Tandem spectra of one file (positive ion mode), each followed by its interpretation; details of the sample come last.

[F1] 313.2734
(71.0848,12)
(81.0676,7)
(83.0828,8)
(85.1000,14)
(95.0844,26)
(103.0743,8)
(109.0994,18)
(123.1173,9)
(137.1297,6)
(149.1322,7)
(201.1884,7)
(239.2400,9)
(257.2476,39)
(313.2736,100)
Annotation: Low-mass fragments fit 109.0994 C8H13+, 103.0743 C5H11O2+, 95.0844 C7H11+, 85.1000 C6H13+, 71.0848 C5H11+. It comes off at 8.3 min.

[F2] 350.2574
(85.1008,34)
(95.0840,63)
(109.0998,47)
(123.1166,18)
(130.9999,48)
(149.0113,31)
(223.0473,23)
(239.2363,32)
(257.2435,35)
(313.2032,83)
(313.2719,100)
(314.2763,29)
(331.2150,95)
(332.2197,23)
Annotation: Low-mass fragments fit 109.0998 C8H13+, 95.0840 C7H11+, 85.1008 C6H13+. It comes off at 8.5 min.

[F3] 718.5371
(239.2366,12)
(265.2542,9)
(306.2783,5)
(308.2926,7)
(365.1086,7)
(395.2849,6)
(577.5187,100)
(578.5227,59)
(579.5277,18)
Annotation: Composition C39H77NO8P+; not identified further. It comes off at 7.7 min.

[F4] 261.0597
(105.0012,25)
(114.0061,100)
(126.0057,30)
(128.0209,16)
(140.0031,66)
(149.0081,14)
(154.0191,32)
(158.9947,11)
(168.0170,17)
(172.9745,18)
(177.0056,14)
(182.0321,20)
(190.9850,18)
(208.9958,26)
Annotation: Ion formula probably C10H13O8+. Another ion of the same compound would help confirm this. Some main peaks are unassigned, so the spectrum may be mixed. It comes off at 0.6 min.

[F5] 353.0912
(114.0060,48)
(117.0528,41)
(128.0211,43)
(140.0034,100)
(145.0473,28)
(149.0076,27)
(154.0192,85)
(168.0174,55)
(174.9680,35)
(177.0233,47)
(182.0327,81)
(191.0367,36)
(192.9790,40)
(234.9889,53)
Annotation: Neutral losses: C6H10O5 to 191.0367. Low-mass fragments fit 117.0528 C5H9O3+. It comes off at 0.6 min.

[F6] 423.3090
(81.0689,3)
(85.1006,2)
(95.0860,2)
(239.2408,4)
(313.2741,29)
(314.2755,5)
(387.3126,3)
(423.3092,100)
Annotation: Low-mass fragments fit 85.1006 C6H13+, 81.0689 C6H9+. It comes off at 8.1 min.

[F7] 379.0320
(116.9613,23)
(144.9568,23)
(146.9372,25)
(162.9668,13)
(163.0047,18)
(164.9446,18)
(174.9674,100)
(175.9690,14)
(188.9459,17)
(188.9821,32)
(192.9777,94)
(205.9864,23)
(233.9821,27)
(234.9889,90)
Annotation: Likely inorganic or metal-containing ion. It comes off at 0.6 min.

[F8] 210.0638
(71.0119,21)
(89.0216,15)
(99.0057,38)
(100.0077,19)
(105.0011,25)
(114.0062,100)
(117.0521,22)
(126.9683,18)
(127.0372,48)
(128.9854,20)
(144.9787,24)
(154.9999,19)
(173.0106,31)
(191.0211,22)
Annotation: Likely metal adduct ion. It comes off at 3.4 min.

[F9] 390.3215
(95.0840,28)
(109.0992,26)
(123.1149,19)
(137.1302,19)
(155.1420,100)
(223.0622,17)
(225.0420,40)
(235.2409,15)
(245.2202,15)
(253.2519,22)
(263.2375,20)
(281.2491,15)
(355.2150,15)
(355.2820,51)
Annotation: Neutral losses: H2O + NH3 to 355.2820. Low-mass fragments fit 155.1420 C10H19O+, 123.1149 C9H15+, 95.0840 C7H11+. It comes off at 7.5 min.

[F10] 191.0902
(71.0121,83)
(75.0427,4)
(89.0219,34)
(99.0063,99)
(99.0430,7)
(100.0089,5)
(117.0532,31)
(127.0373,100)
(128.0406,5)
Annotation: Likely CCOC(=O)CC(O)C(=O)OCC (C8H14O5, [M+H]+). It comes off at 3.5 min.
Candidates for C8H14O5 [M+H]+, with the chance of each: CCOC(=O)CC(O)C(=O)OCC (0.82) | other (0.18)
Peak formulas, by exact mass: 127.0373 C6H7O3+ loss of C2H8O2 | 117.0532 C5H9O3+ loss of C3H6O2 | 99.0430 C5H7O2+ loss of C3H8O3 | 99.0063 C4H3O3+ loss of C4H12O2 | 89.0219 C3H5O3+ loss of C5H10O2 | 75.0427 C3H7O2+ loss of C5H8O3 | 71.0121 C3H3O2+ loss of C5H12O3

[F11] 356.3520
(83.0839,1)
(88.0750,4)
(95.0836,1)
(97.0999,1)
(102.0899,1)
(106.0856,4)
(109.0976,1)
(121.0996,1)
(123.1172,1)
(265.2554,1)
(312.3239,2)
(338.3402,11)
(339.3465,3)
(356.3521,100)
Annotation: Low-mass fragments fit 121.0996 C9H13+, 106.0856 C4H12NO2+, 97.0999 C7H13+, 88.0750 C4H10NO+, 83.0839 C6H11+. It comes off at 7.3 min.

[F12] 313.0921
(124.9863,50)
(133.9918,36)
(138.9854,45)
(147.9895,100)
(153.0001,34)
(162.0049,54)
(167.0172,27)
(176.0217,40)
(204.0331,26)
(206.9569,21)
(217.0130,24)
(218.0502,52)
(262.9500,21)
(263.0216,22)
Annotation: Composition C14H17O8+; not identified further. This scan alone may not settle the call. Some main peaks are unassigned, so the spectrum may be mixed. It comes off at 3.5 min.

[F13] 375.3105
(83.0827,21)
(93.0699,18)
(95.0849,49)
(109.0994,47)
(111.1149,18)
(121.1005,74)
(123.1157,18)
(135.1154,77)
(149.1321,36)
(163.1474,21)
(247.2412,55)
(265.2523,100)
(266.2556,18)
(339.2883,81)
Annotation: Low-mass fragments fit 163.1474 C12H19+, 135.1154 C10H15+, 123.1157 C9H15+, 121.1005 C9H13+, 109.0994 C8H13+, 95.0849 C7H11+. It comes off at 7.2 min.

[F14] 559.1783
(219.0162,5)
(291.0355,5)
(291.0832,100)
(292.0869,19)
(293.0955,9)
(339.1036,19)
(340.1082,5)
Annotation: Ion formula probably C26H32NaO12+. It comes off at 2.9 min.
Peak formulas, by exact mass: 339.1036 C16H19O8+ | 293.0955 C13H18NaO6+ | 291.0832 C15H15O6+

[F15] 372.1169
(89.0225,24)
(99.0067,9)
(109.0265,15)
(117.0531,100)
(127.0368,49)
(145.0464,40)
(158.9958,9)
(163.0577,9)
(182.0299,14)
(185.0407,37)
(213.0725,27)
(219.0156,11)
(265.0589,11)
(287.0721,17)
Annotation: Low-mass fragments fit 117.0531 C5H9O3+, 99.0067 C4H3O3+, 89.0225 C3H5O3+. Candidate ion formulas, none certain: C16H19N3NaO6+ (score 0.08, explains 92%). It comes off at 3.3 min.

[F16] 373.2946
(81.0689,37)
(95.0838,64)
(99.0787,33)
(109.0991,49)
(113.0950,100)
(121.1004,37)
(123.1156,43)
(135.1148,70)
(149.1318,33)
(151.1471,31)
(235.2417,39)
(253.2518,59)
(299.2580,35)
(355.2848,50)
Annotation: Likely formula C21H40O5 ([M+H]+, ion C21H41O5+). It comes off at 7.3 min.
Peak formulas, by exact mass: 151.1471 C11H19+ | 149.1318 C11H17+ | 135.1148 C10H15+ | 123.1156 C9H15+ | 121.1004 C9H13+ | 113.0950 C7H13O+ | 99.0787 C6H11O+ | 95.0838 C7H11+ | 81.0689 C6H9+

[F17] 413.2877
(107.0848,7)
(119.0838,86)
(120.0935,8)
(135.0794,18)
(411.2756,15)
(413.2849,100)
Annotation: Low-mass fragments fit 135.0794 C9H11O+, 119.0838 C9H11+, 107.0848 C8H11+. Candidate ion formulas, none certain: C23H41O6+ (score 0.14, explains 71%). It comes off at 6.3 min.

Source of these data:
Source given for the study: food metagenome
MS platform: maXis
Preparation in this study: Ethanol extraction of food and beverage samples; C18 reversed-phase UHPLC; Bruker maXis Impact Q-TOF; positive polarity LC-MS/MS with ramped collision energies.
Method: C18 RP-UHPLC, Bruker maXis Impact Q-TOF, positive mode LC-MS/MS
Extract: ethanol
Material: food and beverage
Title: Global Foodomics dataset 3500
